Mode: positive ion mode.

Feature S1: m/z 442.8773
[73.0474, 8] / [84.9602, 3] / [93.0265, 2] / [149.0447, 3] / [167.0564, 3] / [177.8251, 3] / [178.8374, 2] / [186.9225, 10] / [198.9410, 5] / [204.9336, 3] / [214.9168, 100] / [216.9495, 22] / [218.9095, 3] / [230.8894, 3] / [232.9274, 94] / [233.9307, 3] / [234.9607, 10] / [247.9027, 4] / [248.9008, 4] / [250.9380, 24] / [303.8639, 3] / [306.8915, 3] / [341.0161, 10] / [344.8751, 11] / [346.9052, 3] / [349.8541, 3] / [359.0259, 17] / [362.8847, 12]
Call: Likely inorganic or metal-containing ion. Observed at 1.2 min.

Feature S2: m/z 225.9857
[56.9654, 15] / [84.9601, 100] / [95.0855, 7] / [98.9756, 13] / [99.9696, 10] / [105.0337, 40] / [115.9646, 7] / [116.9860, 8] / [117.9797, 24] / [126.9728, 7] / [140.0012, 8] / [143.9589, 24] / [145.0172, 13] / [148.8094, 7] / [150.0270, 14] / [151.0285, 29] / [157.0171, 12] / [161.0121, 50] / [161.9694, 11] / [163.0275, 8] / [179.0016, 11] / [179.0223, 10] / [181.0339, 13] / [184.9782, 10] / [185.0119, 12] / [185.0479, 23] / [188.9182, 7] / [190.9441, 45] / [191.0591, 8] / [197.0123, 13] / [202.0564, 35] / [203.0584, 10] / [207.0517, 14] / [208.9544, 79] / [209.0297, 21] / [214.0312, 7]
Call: Reads as iron adduct ion (FeC7H10N2OS+). Observed at 1.2 min.

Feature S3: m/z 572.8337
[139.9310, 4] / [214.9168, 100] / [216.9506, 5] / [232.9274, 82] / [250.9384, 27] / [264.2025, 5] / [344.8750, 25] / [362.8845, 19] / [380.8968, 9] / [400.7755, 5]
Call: Likely inorganic or metal-containing ion. Observed at 1.2 min.

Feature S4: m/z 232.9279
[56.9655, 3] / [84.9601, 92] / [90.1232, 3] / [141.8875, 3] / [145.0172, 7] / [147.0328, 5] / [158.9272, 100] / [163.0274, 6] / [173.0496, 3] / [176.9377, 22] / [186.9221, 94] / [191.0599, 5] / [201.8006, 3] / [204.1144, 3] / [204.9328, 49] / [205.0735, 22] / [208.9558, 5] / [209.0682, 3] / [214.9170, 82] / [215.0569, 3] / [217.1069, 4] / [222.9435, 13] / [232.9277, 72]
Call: Losses from the precursor: H2O to 214.9170, CO to 204.9328, CH2O2 to 186.9221, C2H2O3 to 158.9272. No formula scored well. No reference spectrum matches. Observed at 1.1 min.

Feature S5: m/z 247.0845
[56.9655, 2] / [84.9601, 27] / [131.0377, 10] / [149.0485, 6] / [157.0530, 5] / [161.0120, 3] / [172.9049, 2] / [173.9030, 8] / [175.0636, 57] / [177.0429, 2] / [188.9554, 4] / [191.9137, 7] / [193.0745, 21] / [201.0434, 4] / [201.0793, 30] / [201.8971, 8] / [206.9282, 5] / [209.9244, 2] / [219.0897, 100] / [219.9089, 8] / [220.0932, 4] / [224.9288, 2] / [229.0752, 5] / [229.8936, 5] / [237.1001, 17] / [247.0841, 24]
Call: Reads as calcium adduct ion (CaC9H19O5+). Observed at 1.2 min.

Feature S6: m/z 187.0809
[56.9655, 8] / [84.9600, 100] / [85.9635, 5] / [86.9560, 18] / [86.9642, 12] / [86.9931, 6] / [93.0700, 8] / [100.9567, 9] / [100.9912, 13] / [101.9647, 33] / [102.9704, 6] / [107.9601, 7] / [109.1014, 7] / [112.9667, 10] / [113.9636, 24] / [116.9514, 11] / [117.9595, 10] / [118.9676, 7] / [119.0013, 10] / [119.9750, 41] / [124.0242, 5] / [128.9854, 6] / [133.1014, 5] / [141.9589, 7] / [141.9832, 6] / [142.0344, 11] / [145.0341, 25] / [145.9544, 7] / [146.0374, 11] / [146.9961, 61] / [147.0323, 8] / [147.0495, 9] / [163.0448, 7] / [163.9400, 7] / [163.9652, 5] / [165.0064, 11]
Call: Losses from the precursor: C3H6 to 145.0341. Fragments with one fitting formula: 109.1014 C8H13+. No formula scored well. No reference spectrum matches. Observed at 1.1 min.

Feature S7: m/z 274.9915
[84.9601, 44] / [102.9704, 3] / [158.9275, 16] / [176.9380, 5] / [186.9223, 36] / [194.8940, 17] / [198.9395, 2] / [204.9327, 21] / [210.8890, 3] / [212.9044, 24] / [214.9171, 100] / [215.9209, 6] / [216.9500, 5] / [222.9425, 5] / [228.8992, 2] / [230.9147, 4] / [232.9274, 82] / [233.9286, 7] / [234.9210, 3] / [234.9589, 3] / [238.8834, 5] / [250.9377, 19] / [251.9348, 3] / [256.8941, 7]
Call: Likely inorganic or metal-containing ion. Observed at 1.2 min.

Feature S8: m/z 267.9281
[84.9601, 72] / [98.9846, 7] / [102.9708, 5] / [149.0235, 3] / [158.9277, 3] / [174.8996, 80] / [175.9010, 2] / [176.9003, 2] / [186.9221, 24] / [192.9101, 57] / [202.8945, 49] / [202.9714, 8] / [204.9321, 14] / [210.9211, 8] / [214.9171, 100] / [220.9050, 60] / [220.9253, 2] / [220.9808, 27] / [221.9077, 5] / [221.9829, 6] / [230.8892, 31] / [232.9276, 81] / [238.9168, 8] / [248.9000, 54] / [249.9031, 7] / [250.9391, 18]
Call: Likely inorganic or metal-containing ion. Observed at 1.1 min.

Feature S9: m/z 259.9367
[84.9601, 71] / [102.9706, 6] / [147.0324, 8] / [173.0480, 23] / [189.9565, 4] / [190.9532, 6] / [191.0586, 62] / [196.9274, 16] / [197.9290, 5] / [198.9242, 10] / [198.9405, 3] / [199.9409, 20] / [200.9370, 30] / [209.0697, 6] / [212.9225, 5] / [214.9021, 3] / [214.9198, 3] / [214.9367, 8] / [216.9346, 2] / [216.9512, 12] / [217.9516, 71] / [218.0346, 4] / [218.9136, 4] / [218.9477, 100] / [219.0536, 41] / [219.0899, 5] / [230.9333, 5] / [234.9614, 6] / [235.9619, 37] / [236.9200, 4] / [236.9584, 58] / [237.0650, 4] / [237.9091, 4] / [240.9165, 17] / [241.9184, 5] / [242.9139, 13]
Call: Likely inorganic or metal-containing ion. A better scan would help confirm this. Observed at 1.1 min.

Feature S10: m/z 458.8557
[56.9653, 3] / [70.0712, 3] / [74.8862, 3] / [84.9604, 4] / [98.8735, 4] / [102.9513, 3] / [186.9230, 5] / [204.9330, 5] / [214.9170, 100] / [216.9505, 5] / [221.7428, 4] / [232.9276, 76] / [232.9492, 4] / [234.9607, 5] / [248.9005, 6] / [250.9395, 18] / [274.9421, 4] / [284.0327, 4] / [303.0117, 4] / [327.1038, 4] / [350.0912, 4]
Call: Likely inorganic or metal-containing ion. Observed at 1.1 min.

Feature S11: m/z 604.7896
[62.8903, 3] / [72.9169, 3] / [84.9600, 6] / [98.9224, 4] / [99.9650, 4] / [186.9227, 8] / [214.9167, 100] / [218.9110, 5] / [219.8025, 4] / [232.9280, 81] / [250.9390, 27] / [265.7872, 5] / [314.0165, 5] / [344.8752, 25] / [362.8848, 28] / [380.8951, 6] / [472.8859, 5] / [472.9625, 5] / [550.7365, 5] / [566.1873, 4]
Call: Likely inorganic or metal-containing ion. Observed at 1.2 min.

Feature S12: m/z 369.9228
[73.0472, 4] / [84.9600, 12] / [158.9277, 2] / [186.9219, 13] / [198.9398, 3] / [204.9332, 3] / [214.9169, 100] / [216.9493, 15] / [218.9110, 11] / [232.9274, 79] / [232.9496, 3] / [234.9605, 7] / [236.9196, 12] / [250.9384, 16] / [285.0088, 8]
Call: Likely inorganic or metal-containing ion. Observed at 1.2 min.

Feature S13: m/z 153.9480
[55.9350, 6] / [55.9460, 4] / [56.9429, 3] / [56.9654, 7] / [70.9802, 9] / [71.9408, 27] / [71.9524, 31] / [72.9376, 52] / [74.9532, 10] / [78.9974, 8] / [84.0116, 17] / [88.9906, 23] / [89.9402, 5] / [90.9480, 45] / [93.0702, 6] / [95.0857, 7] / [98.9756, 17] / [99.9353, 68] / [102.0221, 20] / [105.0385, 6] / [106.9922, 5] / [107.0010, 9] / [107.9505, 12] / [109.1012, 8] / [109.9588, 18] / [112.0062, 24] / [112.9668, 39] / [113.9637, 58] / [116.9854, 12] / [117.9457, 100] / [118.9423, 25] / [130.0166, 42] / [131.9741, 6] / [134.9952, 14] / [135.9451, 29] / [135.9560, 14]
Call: Likely inorganic or metal-containing ion. Observed at 1.2 min.

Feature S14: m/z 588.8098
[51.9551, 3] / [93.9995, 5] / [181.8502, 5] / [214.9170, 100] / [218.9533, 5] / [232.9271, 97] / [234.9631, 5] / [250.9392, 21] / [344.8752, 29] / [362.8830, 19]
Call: Likely inorganic or metal-containing ion. Observed at 1.2 min.

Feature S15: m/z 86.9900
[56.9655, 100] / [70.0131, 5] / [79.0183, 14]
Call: Likely inorganic or metal-containing ion. Observed at 1.2 min.

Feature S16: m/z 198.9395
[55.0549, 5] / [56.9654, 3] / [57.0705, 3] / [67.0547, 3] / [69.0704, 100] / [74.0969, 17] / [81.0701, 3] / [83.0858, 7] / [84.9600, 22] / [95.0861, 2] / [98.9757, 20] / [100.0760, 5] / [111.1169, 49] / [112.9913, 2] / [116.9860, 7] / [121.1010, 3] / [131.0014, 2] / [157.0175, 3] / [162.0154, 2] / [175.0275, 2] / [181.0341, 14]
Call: No formula scored well. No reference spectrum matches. Observed at 1.1 min.

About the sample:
Listed for the study as a whole: Bacteria, Fungi
MS platform: Q Exactive Plus
Setting: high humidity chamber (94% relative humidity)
Material: building material coupon swab
Title: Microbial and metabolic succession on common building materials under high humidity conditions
